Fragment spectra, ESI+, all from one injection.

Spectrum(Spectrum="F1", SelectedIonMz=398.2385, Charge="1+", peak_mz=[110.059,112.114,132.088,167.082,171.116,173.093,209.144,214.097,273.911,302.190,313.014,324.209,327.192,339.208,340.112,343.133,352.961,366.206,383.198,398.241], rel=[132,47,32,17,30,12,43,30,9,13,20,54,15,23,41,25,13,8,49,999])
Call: C21H33N3NaO3+; most likely C21H33N3O3 as [M+Na]+. No structure assigned. This ion alone may not settle the call. Observed at 126 s.
Fragment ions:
171.116 = C13H15+
214.097 = C12H12N3O+
324.209 = C20H26N3O+
339.208 = C21H27N2O2+
398.241 = precursor

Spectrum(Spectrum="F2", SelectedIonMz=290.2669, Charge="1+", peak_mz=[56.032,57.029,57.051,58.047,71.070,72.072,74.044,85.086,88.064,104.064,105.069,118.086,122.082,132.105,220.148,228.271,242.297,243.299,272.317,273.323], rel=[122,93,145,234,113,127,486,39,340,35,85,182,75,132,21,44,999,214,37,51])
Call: Ion formula C16H36NO3+; adduct and structure open. This scan alone may not settle the call. Some main peaks are unassigned, so the spectrum may be mixed. Observed at 118 s.

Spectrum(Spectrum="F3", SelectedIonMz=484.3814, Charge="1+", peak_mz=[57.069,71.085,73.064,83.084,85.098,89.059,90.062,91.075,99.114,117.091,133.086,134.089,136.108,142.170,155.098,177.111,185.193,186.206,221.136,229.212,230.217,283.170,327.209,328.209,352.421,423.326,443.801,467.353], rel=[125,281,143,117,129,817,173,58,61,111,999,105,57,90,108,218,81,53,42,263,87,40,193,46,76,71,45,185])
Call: Tentatively CCCCCCCCCCOCCOCCOCCOCCOCCOCCOCCO or a related isomer (C24H50O8, [M+NH4]+). Likely class: Organooxygen compounds. Observed at 141 s.
Fragment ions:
57.069 = C4H9+
71.085 = C5H11+
73.064 = C4H9O+
83.084 = C6H11+
89.059 = C4H9O2+
91.075 = C4H11O2+
117.091 = C6H13O2+
133.086 = C6H13O3+
177.111 = C8H17O4+
221.136 = C10H21O5+
467.353 = C24H51O8+
Structure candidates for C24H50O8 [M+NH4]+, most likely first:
64% CCCCCCCCCCOCCOCCOCCOCCOCCOCCOCCO
36% not listed

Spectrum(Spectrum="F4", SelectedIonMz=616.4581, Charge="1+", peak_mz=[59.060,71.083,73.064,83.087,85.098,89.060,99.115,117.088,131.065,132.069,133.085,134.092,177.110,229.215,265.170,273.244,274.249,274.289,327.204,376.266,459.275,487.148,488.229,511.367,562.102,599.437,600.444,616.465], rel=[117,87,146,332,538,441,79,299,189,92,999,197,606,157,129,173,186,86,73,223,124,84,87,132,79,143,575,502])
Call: C30H66NO11+; most likely C30H62O11 as [M+NH4]+. No structure assigned. Likely class: Organooxygen compounds. Observed at 140 s.
Fragment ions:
73.064 = C4H9O+
89.060 = C4H9O2+
99.115 = C7H15+
133.085 = C6H13O3+
177.110 = C8H17O4+
229.215 = C14H29O2+
459.275 = C20H43O11+
599.437 = C30H63O11+
616.465 = precursor
Structure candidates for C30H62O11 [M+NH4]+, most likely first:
43% CCCCCCCCCCOCCOCCOCCOCCOCCOCCOCCOCCOCCOCCO
4% CCCCCCCCCCCCOOCCOCCOCCOCCOCCOCCOCCOCCOCCO
4% CCCCCCCCCCC(O)COCCOCCOCCOCCOCCOCCOCCOCCOCCO
49% not listed

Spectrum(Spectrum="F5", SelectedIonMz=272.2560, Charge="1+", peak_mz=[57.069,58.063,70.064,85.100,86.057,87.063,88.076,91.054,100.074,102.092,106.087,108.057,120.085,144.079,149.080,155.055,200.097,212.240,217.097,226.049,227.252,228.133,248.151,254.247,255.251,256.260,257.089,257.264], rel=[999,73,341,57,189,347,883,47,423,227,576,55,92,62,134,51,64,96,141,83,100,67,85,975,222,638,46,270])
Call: C16H34NO2+; most likely C16H33NO2 as [M+H]+. No structure assigned. This scan alone may not settle the call. Observed at 121 s.
Fragment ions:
57.069 = C4H9+
70.064 = C4H8N+
85.100 = C6H13+
88.076 = C4H10NO+
91.054 = C7H7+
100.074 = C5H10NO+
102.092 = C5H12NO+
106.087 = C4H12NO2+
254.247 = C16H32NO+
Structure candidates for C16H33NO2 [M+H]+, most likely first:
28% delmopinol, CCCC(CCC)CCCC1COCCN1CCO
72% not listed

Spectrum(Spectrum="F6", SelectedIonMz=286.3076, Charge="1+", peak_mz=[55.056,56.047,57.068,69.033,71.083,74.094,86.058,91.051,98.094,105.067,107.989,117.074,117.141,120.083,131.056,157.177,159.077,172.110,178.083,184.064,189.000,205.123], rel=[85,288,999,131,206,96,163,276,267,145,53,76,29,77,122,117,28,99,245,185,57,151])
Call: Ion formula probably C18H40NO+. This scan alone may not settle the call. Some main peaks are unassigned, so the spectrum may be mixed. Observed at 138 s.

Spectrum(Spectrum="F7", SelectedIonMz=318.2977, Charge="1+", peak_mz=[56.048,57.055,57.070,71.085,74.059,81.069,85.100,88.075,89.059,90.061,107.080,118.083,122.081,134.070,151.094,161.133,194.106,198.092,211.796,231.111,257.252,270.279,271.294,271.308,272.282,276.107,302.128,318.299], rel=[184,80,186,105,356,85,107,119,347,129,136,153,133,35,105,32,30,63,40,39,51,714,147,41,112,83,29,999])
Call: Ion formula probably C18H40NO3+. Observed at 136 s.
Fragment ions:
56.048 = C3H6N+
57.070 = C4H9+
71.085 = C5H11+
74.059 = C3H8NO+
81.069 = C6H9+
85.100 = C6H13+
88.075 = C4H10NO+
122.081 = C4H12NO3+
161.133 = C12H17+
270.279 = C17H36NO+
318.299 = precursor

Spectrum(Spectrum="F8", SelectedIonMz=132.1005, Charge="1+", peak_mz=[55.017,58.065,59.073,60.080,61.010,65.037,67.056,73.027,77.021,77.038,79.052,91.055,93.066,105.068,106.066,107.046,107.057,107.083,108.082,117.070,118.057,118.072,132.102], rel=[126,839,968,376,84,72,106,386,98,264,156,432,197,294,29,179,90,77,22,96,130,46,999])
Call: Ion formula C6H14NO2+; adduct and structure open. This scan alone may not settle the call. Observed at 130 s.
Fragment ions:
55.017 = C3H3O+
58.065 = C3H8N+
60.080 = C3H10N+
73.027 = C3H5O2+
79.052 = C6H7+
132.102 = precursor
Structure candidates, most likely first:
17% (2-hydroxy-3-oxopropyl)-trimethylazanium, C[N+](C)(C)CC(O)C=O as [M]+
13% Beta-alanine betaine, C[N+](C)(C)CCC(=O)[O-] as [M+H]+
70% not listed

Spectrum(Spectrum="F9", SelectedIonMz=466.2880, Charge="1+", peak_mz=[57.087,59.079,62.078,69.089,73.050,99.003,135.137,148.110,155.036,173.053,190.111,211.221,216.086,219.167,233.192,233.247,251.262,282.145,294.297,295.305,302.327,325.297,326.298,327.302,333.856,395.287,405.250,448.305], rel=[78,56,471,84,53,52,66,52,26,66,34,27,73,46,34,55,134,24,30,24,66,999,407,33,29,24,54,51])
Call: Likely the lipid LPE 17:1 (C22H44NO7P, [M+H]+). This scan alone may not settle the call. Observed at 131 s.

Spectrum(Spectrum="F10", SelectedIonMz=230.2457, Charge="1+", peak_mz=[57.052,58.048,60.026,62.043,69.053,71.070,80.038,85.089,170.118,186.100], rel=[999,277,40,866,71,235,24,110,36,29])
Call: Ion formula C14H32NO+; adduct and structure open. This scan alone may not settle the call. Some main peaks are unassigned, so the spectrum may be mixed. Observed at 117 s.

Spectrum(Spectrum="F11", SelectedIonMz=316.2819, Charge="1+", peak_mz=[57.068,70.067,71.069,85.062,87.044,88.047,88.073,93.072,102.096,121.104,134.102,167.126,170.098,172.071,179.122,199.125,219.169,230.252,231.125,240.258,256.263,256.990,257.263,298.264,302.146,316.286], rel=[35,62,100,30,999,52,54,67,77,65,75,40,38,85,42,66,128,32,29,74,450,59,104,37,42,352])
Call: Ion formula C18H38NO3+; adduct and structure open. This scan alone may not settle the call. Observed at 127 s.
Fragment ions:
87.044 = C4H7O2+
256.263 = C16H34NO+
316.286 = precursor

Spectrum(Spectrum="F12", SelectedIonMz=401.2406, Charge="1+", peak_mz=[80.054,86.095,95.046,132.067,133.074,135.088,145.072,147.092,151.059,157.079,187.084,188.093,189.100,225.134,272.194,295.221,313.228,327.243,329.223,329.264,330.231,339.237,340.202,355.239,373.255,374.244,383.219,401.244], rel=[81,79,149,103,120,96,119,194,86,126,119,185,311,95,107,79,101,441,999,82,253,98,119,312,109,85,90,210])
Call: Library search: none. Ranked ion formulas (unconfirmed): C23H33N2O4+ (score 0.18, explains 84%). Losses from the precursor: C2H2O3 to 327.243. Small ions: 86.095 C5H12N+. Observed at 120 s.

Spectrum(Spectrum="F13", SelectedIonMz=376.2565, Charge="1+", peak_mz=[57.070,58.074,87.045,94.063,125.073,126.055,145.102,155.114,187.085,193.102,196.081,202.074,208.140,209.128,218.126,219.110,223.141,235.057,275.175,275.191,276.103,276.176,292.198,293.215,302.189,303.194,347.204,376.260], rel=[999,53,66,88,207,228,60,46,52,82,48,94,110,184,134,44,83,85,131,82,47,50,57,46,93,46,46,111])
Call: Ion formula probably C21H34N3O3+. Observed at 128 s.
Fragment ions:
57.070 = C4H9+
87.045 = C4H7O2+
126.055 = C6H8NO2+
145.102 = C11H13+
187.085 = C11H11N2O+
193.102 = C15H13+
209.128 = C11H17N2O2+
275.175 = C16H23N2O2+
292.198 = C16H26N3O2+
376.260 = precursor
Structure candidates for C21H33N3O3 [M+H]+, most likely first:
39% CC(C)(C)C(=O)Nc1cc(NC(=O)C(C)(C)C)cc(NC(=O)C(C)(C)C)c1
61% not listed

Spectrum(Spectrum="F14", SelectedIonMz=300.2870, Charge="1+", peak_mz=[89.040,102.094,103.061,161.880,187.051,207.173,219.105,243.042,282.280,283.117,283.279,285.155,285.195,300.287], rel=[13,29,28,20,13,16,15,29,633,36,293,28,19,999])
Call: C18H38NO2+; most likely C18H37NO2 as [M+H]+. No structure assigned. Observed at 138 s.
Fragment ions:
282.280 = C18H36NO+
300.287 = precursor

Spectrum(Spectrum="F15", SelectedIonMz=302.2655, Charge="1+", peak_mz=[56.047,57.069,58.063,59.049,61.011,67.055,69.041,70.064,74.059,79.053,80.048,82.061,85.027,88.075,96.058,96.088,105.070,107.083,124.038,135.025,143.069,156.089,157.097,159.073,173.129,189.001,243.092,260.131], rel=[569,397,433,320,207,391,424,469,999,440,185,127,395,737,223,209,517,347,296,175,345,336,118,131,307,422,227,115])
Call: Ion formula probably C17H36NO3+. This scan alone may not settle the call. Observed at 128 s.
Fragment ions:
57.069 = C4H9+
59.049 = C3H7O+
67.055 = C5H7+
70.064 = C4H8N+
74.059 = C3H8NO+
79.053 = C6H7+
80.048 = C5H6N+
85.027 = C4H5O2+
88.075 = C4H10NO+
105.070 = C8H9+
143.069 = C7H11O3+

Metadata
Sample origin: Antarctic bacteria
Instrument: Agilent QTOF
Run details: treatment: untreated control; medium: R2YE
Project: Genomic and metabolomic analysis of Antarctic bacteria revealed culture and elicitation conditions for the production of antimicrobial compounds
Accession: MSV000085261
